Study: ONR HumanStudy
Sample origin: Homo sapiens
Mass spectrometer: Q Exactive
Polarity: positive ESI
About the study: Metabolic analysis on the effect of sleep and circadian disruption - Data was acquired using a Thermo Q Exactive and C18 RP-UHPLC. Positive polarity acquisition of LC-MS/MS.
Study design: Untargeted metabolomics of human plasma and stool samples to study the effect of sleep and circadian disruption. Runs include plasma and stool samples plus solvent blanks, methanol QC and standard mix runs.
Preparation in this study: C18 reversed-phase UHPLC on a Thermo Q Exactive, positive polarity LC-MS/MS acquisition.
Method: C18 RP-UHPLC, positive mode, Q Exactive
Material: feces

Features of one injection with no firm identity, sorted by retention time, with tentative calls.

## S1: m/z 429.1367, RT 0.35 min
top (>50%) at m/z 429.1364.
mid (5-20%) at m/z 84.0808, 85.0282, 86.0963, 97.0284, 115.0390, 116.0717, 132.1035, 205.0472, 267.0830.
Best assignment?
Losses from the precursor: C6H10O5 to 267.0830. Small ions: 116.0717 C5H10NO2+, 115.0390 C5H7O3+, 86.0963 C5H12N+, 85.0282 C4H5O2+, 84.0808 C5H10N+. Often a marker: 86.0963 (leucine or isoleucine immonium), 84.0808 (lysine or pipecolate immonium); isomers are possible.

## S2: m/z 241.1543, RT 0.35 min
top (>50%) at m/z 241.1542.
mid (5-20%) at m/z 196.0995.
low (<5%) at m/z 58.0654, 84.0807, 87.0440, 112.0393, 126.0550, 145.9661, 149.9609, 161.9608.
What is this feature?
Best ion formula, uncertain: C12H21N2O3+.

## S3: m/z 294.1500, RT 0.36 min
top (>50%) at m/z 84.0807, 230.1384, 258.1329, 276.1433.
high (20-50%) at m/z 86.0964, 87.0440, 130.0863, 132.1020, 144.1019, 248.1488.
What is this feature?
Small ions: 87.0440 C4H7O2+, 86.0964 C5H12N+, 84.0807 C5H10N+. Often a marker: 86.0964 (leucine or isoleucine immonium), 84.0807 (lysine or pipecolate immonium); isomers are possible.

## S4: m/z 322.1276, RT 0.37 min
top (>50%) at m/z 160.0755 [C10H10NO+ (loss of C6H10O5)], 322.1277 [C16H20NO6+ precursor].
high (20-50%) at m/z 142.0653 [C10H8N+ (loss of C6H12O6)].
mid (5-20%) at m/z 84.0807 [C5H10N+], 85.0284 [C4H5O2+], 86.0964 [C5H12N+], 130.0864 [C6H12NO2+ (loss of C10H8O4)], 132.1019 [C6H14NO2+ (loss of C10H6O4)], 144.0807 [C10H10N+ (loss of C6H10O6)], 195.0742.
Best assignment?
Ion C16H20NO6+, likely [M+H]+ of C16H19NO6; structure open. Estimated probability 0.84.

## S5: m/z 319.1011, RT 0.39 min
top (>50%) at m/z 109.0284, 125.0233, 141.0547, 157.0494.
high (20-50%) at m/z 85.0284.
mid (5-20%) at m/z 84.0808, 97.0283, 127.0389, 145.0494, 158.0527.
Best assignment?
Losses from the precursor: C6H10O5 to 157.0494. Ranked ion formulas (unconfirmed): C13H19O9+, score 0.66. If C13H19O9+: assigned ions: 157.0494 C7H9O4+, 145.0494 C6H9O4+, 141.0547 C7H9O3+, 127.0389 C6H7O3+, 125.0233 C6H5O3+, 109.0284 C6H5O2+, 97.0283 C5H5O2+, 85.0284 C4H5O2+.

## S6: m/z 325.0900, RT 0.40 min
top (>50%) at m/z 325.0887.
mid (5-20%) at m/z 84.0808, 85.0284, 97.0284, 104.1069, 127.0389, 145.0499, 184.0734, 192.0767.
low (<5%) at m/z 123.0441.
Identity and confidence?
Small ions: 104.1069 C5H14NO+, 85.0284 C4H5O2+, 84.0808 C5H10N+. Often a marker: 104.1069 (choline), 84.0808 (lysine or pipecolate immonium); isomers are possible. Ranked ion formulas (unconfirmed): C9H18N4O7P+, score 0.44.

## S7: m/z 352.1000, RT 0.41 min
top (>50%) at m/z 190.0498 [C10H8NO3+ (loss of C6H10O5)].
mid (5-20%) at m/z 162.0548 [C9H8NO2+ (loss of C7H10O6)], 191.0532.
low (<5%) at m/z 84.0808, 85.0286, 97.0292, 127.0406, 163.0601, 220.1199, 227.1385.
Best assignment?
Best ion formula, uncertain: C16H18NO8+. A better scan would help confirm this. Estimated probability 0.59.

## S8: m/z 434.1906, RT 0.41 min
top (>50%) at m/z 86.0964 [C5H12N+], 434.1916 [C17H32N5O4S2+ precursor].
high (20-50%) at m/z 84.0814 [C5H10N+], 116.0718 [C5H10NO2+], 132.1037, 151.0400 [C8H7O3+], 169.0993, 303.0893.
mid (5-20%) at m/z 70.0657 [C4H8N+], 85.0289 [C4H5O2+].
Identity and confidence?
Ion C17H32N5O4S2+, likely [M+H]+ of C17H31N5O4S2; structure open. A better scan would help confirm this. Estimated probability 0.76.

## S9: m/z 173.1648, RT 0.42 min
top (>50%) at m/z 86.0963 [C5H12N+ (loss of C4H9NO)], 173.1647 [C9H21N2O+ precursor].
high (20-50%) at m/z 128.9507, 146.9613, 156.1381 [C9H18NO+ (loss of NH3)].
mid (5-20%) at m/z 71.0493 [C4H7O+ (loss of C5H14N2)], 105.9346, 111.0803, 123.9453, 128.1069 [C7H14NO+ (loss of C2H7N)].
What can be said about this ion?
Ion C9H21N2O+, likely [M+H]+ of C9H20N2O; structure open. Likely class: Carboximidic acids and derivatives. A better scan would help confirm this. Estimated probability 0.93.
Possible structures for C9H20N2O [M+H]+ (probability): N-(5-aminopentyl)butanamide, CCCC(=O)NCCCCCN (in silico) (0.10); N-(5-aminopentyl)-2-methylpropanamide, CC(C)C(=O)NCCCCCN (0.05); something else (0.85)

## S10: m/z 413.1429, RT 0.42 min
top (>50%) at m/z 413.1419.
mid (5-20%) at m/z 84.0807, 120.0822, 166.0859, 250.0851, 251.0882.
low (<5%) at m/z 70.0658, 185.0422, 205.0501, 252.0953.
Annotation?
Losses from the precursor: C6H10O5 to 251.0882. Small ions: 84.0807 C5H10N+, 70.0658 C4H8N+. Often a marker: 84.0807 (lysine or pipecolate immonium), 70.0658 (proline immonium); isomers are possible.

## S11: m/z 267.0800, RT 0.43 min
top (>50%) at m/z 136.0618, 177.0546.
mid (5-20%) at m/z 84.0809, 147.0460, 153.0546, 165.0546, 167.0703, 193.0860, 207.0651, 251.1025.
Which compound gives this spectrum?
Ranked ion formulas (unconfirmed): C12H15N2O3S+, score 0.51. Top candidate: [M+H]+ of C12H14N2O3S. If C12H15N2O3S+: main product ions: 193.0860 C11H13O3+, 177.0546 C10H9O3+, 167.0703 C9H11O3+, 165.0546 C9H9O3+, 153.0546 C8H9O3+, 84.0809 C5H10N+.

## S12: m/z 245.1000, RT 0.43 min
top (>50%) at m/z 99.0440 [C5H7O2+ (loss of C6H10O4)].
high (20-50%) at m/z 84.0444, 102.0549, 130.0499, 148.0604, 153.0545 [C8H9O3+ (loss of C3H8O3)].
mid (5-20%) at m/z 71.0493 [C4H7O+ (loss of C7H10O5)], 72.0810, 118.0862, 142.0498.
Annotation?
Best ion formula, uncertain: C11H17O6+. Estimated probability 0.59.

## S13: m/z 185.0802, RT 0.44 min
top (>50%) at m/z 141.0546 [C7H9O3+ (loss of C2H4O)].
high (20-50%) at m/z 55.9348, 84.9596, 95.0490 [C6H7O+ (loss of C3H6O3)], 113.0596 [C6H9O2+ (loss of C3H4O2)], 123.9453, 125.0597 [C7H9O2+ (loss of C2H4O2)], 128.9507, 140.0705, 163.9400.
Which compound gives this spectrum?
Ion C9H13O4+, likely [M+H]+ of C9H12O4; structure open. Estimated probability 0.81.

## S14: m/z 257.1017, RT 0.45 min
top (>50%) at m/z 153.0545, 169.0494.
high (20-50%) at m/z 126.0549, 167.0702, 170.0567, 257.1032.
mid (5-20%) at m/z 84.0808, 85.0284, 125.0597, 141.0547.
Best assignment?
Losses from the precursor: C5H8O4 to 125.0597. Small ions: 85.0284 C4H5O2+, 84.0808 C5H10N+. Often a marker: 84.0808 (lysine or pipecolate immonium); isomers are possible.

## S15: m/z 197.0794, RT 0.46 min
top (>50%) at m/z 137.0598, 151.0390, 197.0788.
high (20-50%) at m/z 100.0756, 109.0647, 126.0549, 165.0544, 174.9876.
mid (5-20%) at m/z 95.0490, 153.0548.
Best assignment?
Losses from the precursor: CH4O to 165.0544.

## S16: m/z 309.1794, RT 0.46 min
top (>50%) at m/z 84.0808 [C5H10N+], 130.0863 [C6H12NO2+ (loss of C10H13NO2)], 309.1792 [C16H25N2O4+ precursor].
high (20-50%) at m/z 110.0599 [C6H8NO+ (loss of C10H17NO3)].
mid (5-20%) at m/z 70.0654 [C4H8N+], 71.0499 [C4H7O+], 88.0757 [C4H10NO+], 116.0705 [C5H10NO2+ (loss of C11H15NO2)], 200.1314 [C13H16N2+•], 213.1266 [C15H17O+ (loss of CH8N2O3)].
Identity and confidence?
Best ion formula, uncertain: C16H25N2O4+. Estimated probability 0.81.

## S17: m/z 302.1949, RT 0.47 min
top (>50%) at m/z 151.0389 [C8H7O3+ (loss of C7H21NO2)], 202.1074 [C9H16NO4+ (loss of C6H12O)], 302.1949 [C15H28NO5+ precursor].
high (20-50%) at m/z 123.0440 [C7H7O2+ (loss of C8H21NO3)], 147.0441 [C9H7O2+ (loss of C6H21NO3)], 162.0758 [C6H12NO4+ (loss of C9H16O)].
mid (5-20%) at m/z 84.0808 [C5H10N+], 102.0913 [C5H12NO+], 139.0391 [C7H7O3+ (loss of C8H21NO2)], 145.0495 [C6H9O4+ (loss of C9H19NO)].
What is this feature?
Best ion formula, uncertain: C15H28NO5+. Estimated probability 0.56.
Possible structures for C15H27NO5 [M+H]+ (probability): CC1(C)CC(O)CC(C)(C)N1CCOC(=O)CCC(=O)O (0.22); CC1(C)CC(O)CC(C)(C)N1CCOC(=O)CCOC=O (0.08); something else (0.70)

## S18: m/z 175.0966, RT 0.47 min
top (>50%) at m/z 97.0647 [C6H9O+ (loss of C2H6O3)], 111.0804 [C7H11O+ (loss of CH2O2 + H2O)], 115.0753 [C6H11O2+ (loss of C2H4O2)], 128.9507, 139.0754 [C8H11O2+ (loss of 2 H2O)], 146.9613.
high (20-50%) at m/z 85.0284 [C4H5O2+ (loss of C4H10O2)], 99.0440 [C5H7O2+ (loss of C3H8O2)], 135.9454, 157.0858 [C8H13O3+ (loss of H2O)].
Best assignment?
Ion C8H15O4+, likely [M+H]+ of C8H14O4; structure open. Estimated probability 0.82.

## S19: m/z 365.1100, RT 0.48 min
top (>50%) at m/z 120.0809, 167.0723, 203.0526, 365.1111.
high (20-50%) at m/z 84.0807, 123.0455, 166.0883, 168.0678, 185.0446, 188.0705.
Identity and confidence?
Small ions: 120.0809 C8H10N+, 84.0807 C5H10N+. Often a marker: 120.0809 (phenylalanine immonium), 84.0807 (lysine or pipecolate immonium); isomers are possible. Ranked ion formulas (unconfirmed): C16H21N4O2S2+, score 0.25.

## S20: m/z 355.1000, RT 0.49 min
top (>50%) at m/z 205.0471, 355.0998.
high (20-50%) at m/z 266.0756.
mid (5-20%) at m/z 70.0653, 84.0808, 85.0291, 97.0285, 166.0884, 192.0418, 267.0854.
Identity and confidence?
Small ions: 85.0291 C4H5O2+, 84.0808 C5H10N+, 70.0653 C4H8N+. Often a marker: 84.0808 (lysine or pipecolate immonium); isomers are possible.

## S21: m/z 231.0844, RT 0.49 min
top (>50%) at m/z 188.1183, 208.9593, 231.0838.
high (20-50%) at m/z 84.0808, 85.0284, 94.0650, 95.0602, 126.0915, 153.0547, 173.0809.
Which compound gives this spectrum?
Small ions: 95.0602 C5H7N2+, 94.0650 C6H8N+, 85.0284 C4H5O2+, 84.0808 C5H10N+. Often a marker: 84.0808 (lysine or pipecolate immonium); isomers are possible.

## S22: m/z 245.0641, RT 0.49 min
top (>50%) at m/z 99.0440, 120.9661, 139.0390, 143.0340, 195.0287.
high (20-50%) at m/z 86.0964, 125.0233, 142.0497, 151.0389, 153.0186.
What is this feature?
Small ions: 142.0497 C6H8NO3+.

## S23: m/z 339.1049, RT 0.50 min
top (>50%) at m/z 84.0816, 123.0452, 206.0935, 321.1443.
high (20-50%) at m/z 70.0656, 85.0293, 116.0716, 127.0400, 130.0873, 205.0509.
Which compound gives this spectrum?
Small ions: 130.0873 C6H12NO2+, 123.0452 C7H7O2+, 116.0716 C5H10NO2+, 85.0293 C4H5O2+, 84.0816 C5H10N+, 70.0656 C4H8N+. Often a marker: 84.0816 (lysine or pipecolate immonium), 70.0656 (proline immonium); isomers are possible.

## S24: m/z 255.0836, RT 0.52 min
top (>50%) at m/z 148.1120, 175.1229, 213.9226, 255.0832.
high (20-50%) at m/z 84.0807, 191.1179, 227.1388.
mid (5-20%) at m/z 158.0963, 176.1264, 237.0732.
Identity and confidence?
Losses from the precursor: H2O to 237.0732. Small ions: 84.0807 C5H10N+. Often a marker: 84.0807 (lysine or pipecolate immonium); isomers are possible.

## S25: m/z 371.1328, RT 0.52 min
top (>50%) at m/z 205.0471, 266.0753, 339.1046 [C15H16N4NaO4+ (loss of CH4O)], 371.1306 [C16H20N4NaO5+ precursor].
high (20-50%) at m/z 116.0706 [C5H10NO2+], 192.0656 [C10H10NO3+ (loss of C6H10N3NaO2)], 198.0761 [C9H12NO4+ (loss of C7H8N3NaO)], 227.1023 [C10H15N2O4+ (loss of C6H5N2NaO)].
mid (5-20%) at m/z 70.0653 [C4H8N+], 84.0808 [C5H10N+].
Identity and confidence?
[M+Na]+ of C16H20N4O5; a weak lead is Porfiromycin, COC12C(COC(N)=O)C3=C(C(=O)C(C)=C(N)C3=O)N1CC1C2N1C or something close to it. Estimated probability 0.52.
Possible structures for C16H20N4O5 [M+Na]+ (probability): Porfiromycin, COC12C(COC(N)=O)C3=C(C(=O)C(C)=C(N)C3=O)N1CC1C2N1C (0.11); something else (0.89)

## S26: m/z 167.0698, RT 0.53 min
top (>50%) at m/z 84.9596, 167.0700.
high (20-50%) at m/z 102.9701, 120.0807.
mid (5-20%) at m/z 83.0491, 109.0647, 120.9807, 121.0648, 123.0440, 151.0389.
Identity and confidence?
Unknown.

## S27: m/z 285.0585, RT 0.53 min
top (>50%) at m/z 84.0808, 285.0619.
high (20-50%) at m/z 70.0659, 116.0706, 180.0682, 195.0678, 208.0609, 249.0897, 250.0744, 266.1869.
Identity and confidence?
Small ions: 84.0808 C5H10N+, 70.0659 C4H8N+. Often a marker: 84.0808 (lysine or pipecolate immonium), 70.0659 (proline immonium); isomers are possible.

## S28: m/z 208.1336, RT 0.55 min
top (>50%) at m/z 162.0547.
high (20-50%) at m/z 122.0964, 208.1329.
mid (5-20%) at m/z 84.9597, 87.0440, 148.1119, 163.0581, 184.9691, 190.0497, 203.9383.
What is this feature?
Ion formula C12H18NO2+; adduct and structure open. A better scan would help confirm this. Much of the strong signal is not assigned to this ion.

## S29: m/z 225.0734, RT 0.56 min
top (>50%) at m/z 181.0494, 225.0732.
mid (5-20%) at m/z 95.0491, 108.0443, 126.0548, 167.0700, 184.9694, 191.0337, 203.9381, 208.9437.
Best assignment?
Best ion formula, uncertain: C9H14NaO5+. Another ion of the same compound would help confirm this.

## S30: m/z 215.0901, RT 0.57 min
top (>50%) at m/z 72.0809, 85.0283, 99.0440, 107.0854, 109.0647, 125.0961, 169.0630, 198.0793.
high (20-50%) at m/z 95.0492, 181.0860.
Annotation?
Small ions: 107.0854 C8H11+, 85.0283 C4H5O2+, 72.0809 C4H10N+.

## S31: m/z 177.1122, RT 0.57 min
top (>50%) at m/z 97.0647 [C6H9O+ (loss of C2H8O3)], 141.0910 [C8H13O2+ (loss of 2 H2O)].
high (20-50%) at m/z 128.9507, 146.9613.
mid (5-20%) at m/z 55.9348, 88.9683, 123.0803, 135.9454, 153.9558, 172.9523.
Which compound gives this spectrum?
Ion C8H17O4+, likely [M+H]+ of C8H16O4; structure open. A better scan would help confirm this. Estimated probability 0.91.
Possible structures for C8H16O4 [M+H]+ (probability): CC(O)C1(O)CCC(O)OC1C (in silico) (0.05); 2,4,6-trimethyloxane-3,4,5-triol, CC1OC(C)C(O)C(C)(O)C1O (0.05); 2,3,5,6-tetramethyl-1,4-dioxane-2,5-diol, CC1OC(C)(O)C(C)OC1(C)O (0.04); something else (0.86)

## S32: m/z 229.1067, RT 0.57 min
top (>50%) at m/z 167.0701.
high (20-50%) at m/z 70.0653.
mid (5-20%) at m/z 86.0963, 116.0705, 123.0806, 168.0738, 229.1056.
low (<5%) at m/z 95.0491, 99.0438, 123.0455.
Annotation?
Small ions: 86.0963 C5H12N+, 70.0653 C4H8N+. Often a marker: 70.0653 (proline immonium); isomers are possible.

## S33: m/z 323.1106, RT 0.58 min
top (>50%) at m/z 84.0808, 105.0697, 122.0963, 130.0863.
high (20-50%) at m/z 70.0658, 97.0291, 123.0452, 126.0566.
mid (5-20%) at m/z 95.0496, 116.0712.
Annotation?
Small ions: 122.0963 C8H12N+, 116.0712 C5H10NO2+, 105.0697 C8H9+, 97.0291 C5H5O2+, 95.0496 C6H7O+, 84.0808 C5H10N+, 70.0658 C4H8N+. Often a marker: 84.0808 (lysine or pipecolate immonium), 70.0658 (proline immonium); isomers are possible.

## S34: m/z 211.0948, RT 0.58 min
top (>50%) at m/z 167.0701 [C9H11O3+ (loss of C2H4O)].
high (20-50%) at m/z 126.0549, 211.0939 [C11H15O4+ precursor].
mid (5-20%) at m/z 87.0440 [C4H7O2+ (loss of C7H8O2)], 123.0438 [C7H7O2+ (loss of C4H8O2)], 149.0615, 168.0740, 188.9246, 193.9301, 205.9303.
Identity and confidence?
Best ion formula, uncertain: C11H15O4+. A better scan would help confirm this. Estimated probability 0.75.
